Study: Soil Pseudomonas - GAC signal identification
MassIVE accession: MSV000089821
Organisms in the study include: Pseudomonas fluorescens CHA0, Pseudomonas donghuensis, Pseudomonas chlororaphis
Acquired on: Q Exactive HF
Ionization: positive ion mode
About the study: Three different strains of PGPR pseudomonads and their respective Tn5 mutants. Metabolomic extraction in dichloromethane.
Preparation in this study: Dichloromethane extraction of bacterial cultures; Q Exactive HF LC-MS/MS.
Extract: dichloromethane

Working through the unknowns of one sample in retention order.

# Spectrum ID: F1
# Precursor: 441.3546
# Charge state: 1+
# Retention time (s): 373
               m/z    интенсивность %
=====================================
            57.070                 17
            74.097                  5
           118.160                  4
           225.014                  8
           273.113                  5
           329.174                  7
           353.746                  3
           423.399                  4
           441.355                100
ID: Small ions: 74.097 C4H12N+, 57.070 C4H9+.

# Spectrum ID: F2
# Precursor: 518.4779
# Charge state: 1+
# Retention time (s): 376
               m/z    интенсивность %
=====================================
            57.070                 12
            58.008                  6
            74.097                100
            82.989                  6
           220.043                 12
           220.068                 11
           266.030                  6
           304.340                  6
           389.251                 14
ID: Small ions: 74.097 C4H12N+. Candidate ion formulas, none certain: C30H64NO5+ (score 0.19, explains 30%).

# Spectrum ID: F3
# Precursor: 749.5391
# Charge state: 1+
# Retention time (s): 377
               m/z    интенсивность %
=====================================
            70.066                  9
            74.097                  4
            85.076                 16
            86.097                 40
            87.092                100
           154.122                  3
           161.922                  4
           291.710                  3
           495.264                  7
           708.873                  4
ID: Small ions: 87.092 C4H11N2+, 86.097 C5H12N+, 85.076 C4H9N2+, 70.066 C4H8N+. Commonly read as 86.097 (leucine or isoleucine immonium), though other structures fit.

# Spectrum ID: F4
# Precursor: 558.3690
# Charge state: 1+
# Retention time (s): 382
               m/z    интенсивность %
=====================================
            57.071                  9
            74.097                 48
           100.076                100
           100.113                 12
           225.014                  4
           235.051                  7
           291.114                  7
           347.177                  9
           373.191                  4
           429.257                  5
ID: Small ions: 100.113 C6H14N+, 100.076 C5H10NO+.

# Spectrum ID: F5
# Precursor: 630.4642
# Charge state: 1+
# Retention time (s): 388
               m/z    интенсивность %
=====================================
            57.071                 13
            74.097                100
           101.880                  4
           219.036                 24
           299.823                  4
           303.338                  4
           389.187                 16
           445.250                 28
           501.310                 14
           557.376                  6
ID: Small ions: 74.097 C4H12N+. Candidate ion formulas, none certain: C38H65NO4P+ (score 0.29, explains 60%).

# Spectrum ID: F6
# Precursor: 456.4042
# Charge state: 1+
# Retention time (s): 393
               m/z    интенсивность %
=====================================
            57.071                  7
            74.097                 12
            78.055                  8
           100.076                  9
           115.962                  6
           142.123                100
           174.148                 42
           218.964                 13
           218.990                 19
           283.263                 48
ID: Tentative composition C27H54NO4+. Confidence 0.62.
Annotated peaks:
m/z 57.071 C4H9+
m/z 74.097 C4H12N+
m/z 78.055 C2H8NO2+
m/z 100.076 C5H10NO+
m/z 142.123 C8H16NO+
m/z 174.148 C9H20NO2+
m/z 283.263 C18H35O2+

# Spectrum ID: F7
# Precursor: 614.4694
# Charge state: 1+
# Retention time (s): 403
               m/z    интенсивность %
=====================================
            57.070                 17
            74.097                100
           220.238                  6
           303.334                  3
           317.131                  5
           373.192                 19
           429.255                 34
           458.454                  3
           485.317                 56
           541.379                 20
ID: Small ions: 74.097 C4H12N+. Candidate ion formulas, none certain: C38H65NO3P+ (score 0.21, explains 62%).

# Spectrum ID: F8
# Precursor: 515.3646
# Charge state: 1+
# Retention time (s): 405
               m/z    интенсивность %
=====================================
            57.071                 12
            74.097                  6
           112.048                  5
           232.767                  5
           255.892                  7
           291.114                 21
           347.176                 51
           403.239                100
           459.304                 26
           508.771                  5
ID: [M+H]+ of C32H51O3P; a weak lead is Irgafos 38, CCOP(Oc1c(C)cc(C(C)(C)C)cc1C(C)(C)C)Oc1c(C)cc(C(C)(C)C)cc1C(C)(C)C or something close to it. Class: Benzene and substituted derivatives. Confidence 0.50.
Structure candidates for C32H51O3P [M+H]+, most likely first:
Irgafos 38, CCOP(Oc1c(C)cc(C(C)(C)C)cc1C(C)(C)C)Oc1c(C)cc(C(C)(C)C)cc1C(C)(C)C, p=0.21
CCCCOP(Oc1ccc(C(C)(C)C)cc1C(C)(C)C)Oc1ccc(C(C)(C)C)cc1C(C)(C)C (in silico), p=0.07
tert-butyl bis(2,4-ditert-butylphenyl) phosphite, CC(C)(C)OP(Oc1ccc(C(C)(C)C)cc1C(C)(C)C)Oc1ccc(C(C)(C)C)cc1C(C)(C)C, p=0.07
other, p=0.65
Annotated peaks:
m/z 57.071 C4H9+
m/z 291.114 C16H20O3P+
m/z 403.239 C24H36O3P+
m/z 459.304 C28H44O3P+

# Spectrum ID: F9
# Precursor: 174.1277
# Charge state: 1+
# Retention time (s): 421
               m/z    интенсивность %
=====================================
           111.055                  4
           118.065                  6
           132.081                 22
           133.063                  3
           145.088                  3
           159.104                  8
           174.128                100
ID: [M+H]+ of C12H15N, probably 2,2,4-Trimethyl-1,2-dihydroquinoline, CC1=CC(C)(C)Nc2ccccc21. Confidence 0.83.
Structure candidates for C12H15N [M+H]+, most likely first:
2,2,4-Trimethyl-1,2-dihydroquinoline, CC1=CC(C)(C)Nc2ccccc21, p=0.83
other, p=0.17
Annotated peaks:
m/z 118.065 C8H8N+
m/z 132.081 C9H10N+
m/z 145.088 C10H11N+•
m/z 159.104 C11H13N+•
m/z 174.128 precursor

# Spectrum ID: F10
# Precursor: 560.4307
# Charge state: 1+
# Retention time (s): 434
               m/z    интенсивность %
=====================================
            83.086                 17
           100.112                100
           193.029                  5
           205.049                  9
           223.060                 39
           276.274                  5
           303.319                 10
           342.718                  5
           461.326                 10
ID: Small ions: 100.112 C6H14N+, 83.086 C6H11+.

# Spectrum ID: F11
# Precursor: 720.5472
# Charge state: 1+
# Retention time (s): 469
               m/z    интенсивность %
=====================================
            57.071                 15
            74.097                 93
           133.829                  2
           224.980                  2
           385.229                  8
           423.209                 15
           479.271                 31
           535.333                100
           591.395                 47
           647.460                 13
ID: Small ions: 74.097 C4H12N+. Candidate ion formulas, none certain: C46H75NO3P+ (score 0.16, explains 81%).

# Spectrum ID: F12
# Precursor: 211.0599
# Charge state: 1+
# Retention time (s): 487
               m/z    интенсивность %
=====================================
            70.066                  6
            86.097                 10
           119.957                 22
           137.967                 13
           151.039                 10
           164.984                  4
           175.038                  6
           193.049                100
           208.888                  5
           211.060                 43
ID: Losses from the precursor: H2O to 193.049, C2H4O2 to 151.039. Small ions: 151.039 C8H7O3+.

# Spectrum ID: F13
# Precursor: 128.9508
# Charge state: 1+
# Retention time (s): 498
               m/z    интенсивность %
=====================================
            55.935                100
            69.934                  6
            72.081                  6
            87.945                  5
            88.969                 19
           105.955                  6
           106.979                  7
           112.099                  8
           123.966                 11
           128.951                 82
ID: Likely inorganic or metal-containing ion. Confidence 0.80.

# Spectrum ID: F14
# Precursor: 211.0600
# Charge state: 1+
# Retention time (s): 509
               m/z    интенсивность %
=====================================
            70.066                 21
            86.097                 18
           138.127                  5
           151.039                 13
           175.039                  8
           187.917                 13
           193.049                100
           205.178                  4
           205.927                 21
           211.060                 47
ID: Losses from the precursor: H2O to 193.049, C2H4O2 to 151.039.
